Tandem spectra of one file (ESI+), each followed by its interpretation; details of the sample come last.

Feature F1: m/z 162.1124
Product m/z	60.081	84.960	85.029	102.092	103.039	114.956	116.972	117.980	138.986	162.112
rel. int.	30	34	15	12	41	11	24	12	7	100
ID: Ion formula C7H16NO3+; adduct and structure open. Retention time: 1.2 min.

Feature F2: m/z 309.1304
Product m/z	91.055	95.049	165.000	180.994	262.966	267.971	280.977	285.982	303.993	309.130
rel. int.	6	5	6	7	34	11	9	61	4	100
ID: Tentative composition C14H22NaO6+. This ion alone may not settle the call. Some main peaks are unassigned, so the spectrum may be mixed. Retention time: 1.2 min.

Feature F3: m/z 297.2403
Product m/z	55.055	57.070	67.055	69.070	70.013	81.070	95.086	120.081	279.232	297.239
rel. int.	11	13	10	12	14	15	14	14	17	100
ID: Mass differences fit H2O to 279.232. Low-mass fragments fit 95.086 C7H11+, 81.070 C6H9+, 69.070 C5H9+, 67.055 C5H7+, 57.070 C4H9+, 55.055 C4H7+. Formula: undetermined. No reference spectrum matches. Retention time: 1.2 min.

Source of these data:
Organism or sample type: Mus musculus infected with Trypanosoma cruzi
MS platform: q-exactive plus
Study design: Left ventricles from mice chronically infected with Trypanosoma cruzi and from uninfected controls were divided into inner and outer wall sections. The study maps metabolite distribution across the ventricular wall in infected versus control hearts.
Material: left ventricle, inner wall
Treatment: Trypanosoma cruzi infection
Health: chronic Chagas disease
Dataset: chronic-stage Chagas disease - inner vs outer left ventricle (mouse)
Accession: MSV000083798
